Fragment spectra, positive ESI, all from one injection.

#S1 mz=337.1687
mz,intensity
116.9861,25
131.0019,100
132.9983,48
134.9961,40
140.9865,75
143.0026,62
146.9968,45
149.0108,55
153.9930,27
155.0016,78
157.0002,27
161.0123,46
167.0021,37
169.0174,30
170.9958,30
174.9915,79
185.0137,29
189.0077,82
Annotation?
Likely metal adduct ion. This scan alone may not settle the call. Estimated probability 0.61. Observed at 248 s.

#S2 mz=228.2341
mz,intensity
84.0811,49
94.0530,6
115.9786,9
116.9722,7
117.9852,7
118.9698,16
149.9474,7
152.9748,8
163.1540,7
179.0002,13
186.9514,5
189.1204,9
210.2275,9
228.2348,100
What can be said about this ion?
Tentative composition C14H30NO+. This scan alone may not settle the call. Observed at 245 s.

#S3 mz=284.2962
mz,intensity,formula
79.0532,2,C6H7+
81.0728,4,
83.0868,7,C6H11+
84.0824,24,C5H10N+
97.0919,3,
98.0947,3,
135.0007,2,
140.1432,2,C9H18N+
159.0551,2,
207.8873,2,
212.0634,2,
215.8938,2,
220.0793,2,
228.8980,2,
240.2713,5,C16H34N+
252.9050,3,
267.2954,3,
284.2967,100,precursor
What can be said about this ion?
Tentative composition C18H38NO+. Estimated probability 0.80. Observed at 275 s.

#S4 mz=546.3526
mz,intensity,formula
83.0865,3,
85.1026,6,C6H13+
86.0978,77,C5H12N+
87.0975,4,
97.1021,5,C7H13+
98.9861,4,
104.1082,100,C5H14NO+
125.0024,12,
146.9816,14,
184.0738,30,
214.9379,3,
216.9772,5,
228.9765,3,
341.3060,25,C21H41O3+
342.3055,4,C20H40NO3+
487.2790,97,C23H45NaO7P+
488.2828,23,
546.3536,36,precursor
Annotation?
Tentatively the lipid LPC 18:0 (C26H54NO7P, [M+Na]+). Estimated probability 0.51. Observed at 221 s.

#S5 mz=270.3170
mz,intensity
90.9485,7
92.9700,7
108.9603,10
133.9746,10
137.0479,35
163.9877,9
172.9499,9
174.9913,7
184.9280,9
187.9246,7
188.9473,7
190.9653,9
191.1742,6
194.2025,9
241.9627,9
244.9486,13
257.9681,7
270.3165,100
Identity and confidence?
Tentative composition C18H40N+. This scan alone may not settle the call. Observed at 219 s.

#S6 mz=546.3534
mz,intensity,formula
81.0713,2,
83.0878,3,
85.1019,7,C6H13+
86.0978,58,C5H12N+
95.0865,4,
104.1088,100,C5H14NO+
105.1111,8,
125.0019,6,
146.9827,22,C2H5NaO4P+
164.9890,2,
184.0738,9,
216.9791,3,
341.3053,13,C21H41O3+
342.3070,3,
487.2794,88,C23H45NaO7P+
488.2864,20,
489.2883,5,
546.3552,16,precursor
What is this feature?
Ion C26H54NNaO7P+, likely [M+Na]+ of C26H54NO7P; structure open. This scan alone may not settle the call. Estimated probability 0.76. Observed at 219 s.

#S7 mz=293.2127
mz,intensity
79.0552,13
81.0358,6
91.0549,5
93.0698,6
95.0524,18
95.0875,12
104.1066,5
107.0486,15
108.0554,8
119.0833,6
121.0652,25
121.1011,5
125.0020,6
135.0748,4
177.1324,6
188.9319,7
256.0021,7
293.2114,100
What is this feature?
Tentative composition C18H29O3+. Observed at 202 s.

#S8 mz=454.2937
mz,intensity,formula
81.0715,6,C6H9+
85.1014,9,C6H13+
95.0864,8,C7H11+
98.9849,18,H4O4P+
116.9979,5,
124.0188,4,
216.0644,4,
258.2520,3,
282.2803,27,C18H36NO+
283.2722,3,
311.2625,3,
313.2760,100,C19H37O3+
314.2789,17,
436.2870,9,C21H43NO6P+
454.2939,23,precursor
What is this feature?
Probably LPE 16:0, C21H44NO7P, as [M+H]+. Estimated probability 0.79. Observed at 205 s.

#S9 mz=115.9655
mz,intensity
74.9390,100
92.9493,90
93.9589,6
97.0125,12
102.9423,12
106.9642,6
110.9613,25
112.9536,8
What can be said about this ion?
Likely inorganic or metal-containing ion. Estimated probability 0.80. Observed at 279 s.

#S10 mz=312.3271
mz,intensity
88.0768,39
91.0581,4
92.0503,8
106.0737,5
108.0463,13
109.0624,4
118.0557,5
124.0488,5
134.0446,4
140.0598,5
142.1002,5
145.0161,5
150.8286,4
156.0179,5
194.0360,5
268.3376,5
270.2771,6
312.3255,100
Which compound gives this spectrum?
Tentative composition C20H42NO+. Observed at 267 s.

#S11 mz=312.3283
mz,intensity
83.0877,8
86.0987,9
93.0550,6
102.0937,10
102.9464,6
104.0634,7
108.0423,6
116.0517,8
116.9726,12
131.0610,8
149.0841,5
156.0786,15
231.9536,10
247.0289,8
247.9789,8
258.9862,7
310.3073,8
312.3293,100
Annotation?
Tentative composition C20H42NO+. This scan alone may not settle the call. Observed at 272 s.

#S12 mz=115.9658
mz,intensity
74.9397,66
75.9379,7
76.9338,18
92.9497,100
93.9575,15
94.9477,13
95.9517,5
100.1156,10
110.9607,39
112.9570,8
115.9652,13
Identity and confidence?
Likely inorganic or metal-containing ion. Estimated probability 0.80. Observed at 245 s.

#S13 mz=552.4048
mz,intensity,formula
82.0751,3,
85.1070,3,
86.0980,52,C5H12N+
98.9862,4,H4O4P+
104.1087,42,C5H14NO+
105.1124,8,
123.0543,6,
125.0017,51,C2H6O4P+
127.0041,5,
132.0836,4,C9H10N+
143.0127,7,
173.0807,3,
183.0437,3,
184.0750,100,C5H15NO4P+
185.0794,9,
534.9127,4,
549.3880,3,
552.4027,21,precursor
What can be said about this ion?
Tentatively the lipid LPC 20:0 (C28H58NO7P, [M+H]+). Estimated probability 0.60. Observed at 238 s.

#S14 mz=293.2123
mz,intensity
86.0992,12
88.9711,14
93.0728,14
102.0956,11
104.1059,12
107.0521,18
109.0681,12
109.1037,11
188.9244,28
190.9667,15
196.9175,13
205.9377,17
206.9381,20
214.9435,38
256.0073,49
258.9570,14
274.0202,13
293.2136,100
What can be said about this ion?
Tentative composition C18H29O3+. This scan alone may not settle the call. Much of the strong signal is not assigned to this ion. Observed at 204 s.

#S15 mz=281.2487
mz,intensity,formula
79.0563,24,C6H7+
81.0713,100,C6H9+
83.0862,39,C6H11+
91.0547,25,C7H7+
93.0698,32,C7H9+
95.0875,55,C7H11+
97.1059,20,
105.0709,50,C8H9+
107.0840,16,
119.0901,20,
121.1041,32,C9H13+
133.0998,36,
135.0454,8,
147.1196,13,C11H15+
165.1574,8,
215.0658,8,
245.2277,12,C18H29+
263.2387,9,C18H31O+
Identity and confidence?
The ion is C18H33O2+. This scan alone may not settle the call. Estimated probability 0.91. Observed at 247 s.

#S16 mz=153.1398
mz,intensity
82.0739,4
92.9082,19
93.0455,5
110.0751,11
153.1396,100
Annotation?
Tentative composition C9H17N2+. This scan alone may not settle the call. Observed at 267 s.

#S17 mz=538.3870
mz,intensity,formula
86.0978,54,C5H12N+
87.0992,3,
98.9843,7,H4O4P+
104.1085,35,C5H14NO+
105.1116,3,
125.0009,56,C2H6O4P+
143.0107,3,
184.0746,100,C5H15NO4P+
185.0773,5,
355.3216,3,
538.3892,10,precursor
Which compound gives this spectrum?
Tentatively the lipid LPC 19:0 (C27H56NO7P, [M+H]+). Estimated probability 0.54. Observed at 229 s.

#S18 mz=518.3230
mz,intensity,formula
81.0716,4,
85.1027,5,C6H13+
86.0985,85,C5H12N+
87.1013,8,
95.0864,6,C7H11+
98.9859,6,
104.1084,100,C5H14NO+
125.0015,40,
146.9835,19,C2H5NaO4P+
184.0751,73,
185.0776,4,
198.9687,4,
216.9787,7,
313.2749,16,C19H37O3+
314.2759,7,
459.2507,78,C21H41NaO7P+
460.2537,20,
518.3245,15,precursor
What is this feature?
Probably LPC 16:0, C24H50NO7P, as [M+Na]+. Estimated probability 0.86. Observed at 205 s.

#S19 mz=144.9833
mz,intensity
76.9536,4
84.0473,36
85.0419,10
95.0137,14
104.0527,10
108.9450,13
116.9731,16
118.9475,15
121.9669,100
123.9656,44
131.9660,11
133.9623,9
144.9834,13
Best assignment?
Tentative composition C5H2N2NaS+. Much of the strong signal is not assigned to this ion. Observed at 272 s.

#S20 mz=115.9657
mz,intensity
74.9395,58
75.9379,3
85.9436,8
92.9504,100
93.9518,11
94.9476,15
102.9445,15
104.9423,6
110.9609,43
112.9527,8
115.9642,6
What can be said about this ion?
Likely inorganic or metal-containing ion. Estimated probability 0.80. Observed at 242 s.

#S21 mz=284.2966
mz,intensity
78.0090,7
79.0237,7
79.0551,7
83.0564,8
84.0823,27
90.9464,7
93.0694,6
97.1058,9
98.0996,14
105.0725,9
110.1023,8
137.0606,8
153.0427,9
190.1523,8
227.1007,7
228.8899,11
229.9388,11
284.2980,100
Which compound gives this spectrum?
Tentative composition C18H38NO+. This scan alone may not settle the call. Observed at 273 s.

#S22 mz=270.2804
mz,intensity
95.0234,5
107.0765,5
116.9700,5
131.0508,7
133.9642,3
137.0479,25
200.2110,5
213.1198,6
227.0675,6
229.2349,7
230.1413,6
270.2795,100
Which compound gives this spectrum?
Tentative composition C17H36NO+. This scan alone may not settle the call. Observed at 255 s.

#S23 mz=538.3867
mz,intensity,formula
86.0981,50,C5H12N+
87.0996,3,
98.9865,9,H4O4P+
104.1085,37,C5H14NO+
125.0012,45,C2H6O4P+
143.0120,2,
184.0750,100,C5H15NO4P+
185.0784,6,
258.1130,2,
355.3208,3,
520.3823,2,
538.3867,22,precursor
Identity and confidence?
Tentatively the lipid LPC 19:0 (C27H56NO7P, [M+H]+). Estimated probability 0.55. Observed at 227 s.

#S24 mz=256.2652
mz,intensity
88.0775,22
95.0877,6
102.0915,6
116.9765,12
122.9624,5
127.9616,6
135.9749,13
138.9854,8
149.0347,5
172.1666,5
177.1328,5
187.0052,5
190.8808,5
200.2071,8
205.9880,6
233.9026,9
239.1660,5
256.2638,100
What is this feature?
The ion is C16H34NO+. This scan alone may not settle the call. Observed at 240 s.

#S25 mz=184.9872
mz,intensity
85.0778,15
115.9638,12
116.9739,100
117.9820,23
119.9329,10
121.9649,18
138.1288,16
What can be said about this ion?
Likely inorganic or metal-containing ion. This scan alone may not settle the call. Estimated probability 0.62. Observed at 270 s.

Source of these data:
Species: Mus musculus
Instrument: maXis
Study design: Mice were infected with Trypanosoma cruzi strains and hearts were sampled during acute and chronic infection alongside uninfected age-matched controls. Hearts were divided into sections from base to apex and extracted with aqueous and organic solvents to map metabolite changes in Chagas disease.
Health: uninfected control
Material: heart tissue
Data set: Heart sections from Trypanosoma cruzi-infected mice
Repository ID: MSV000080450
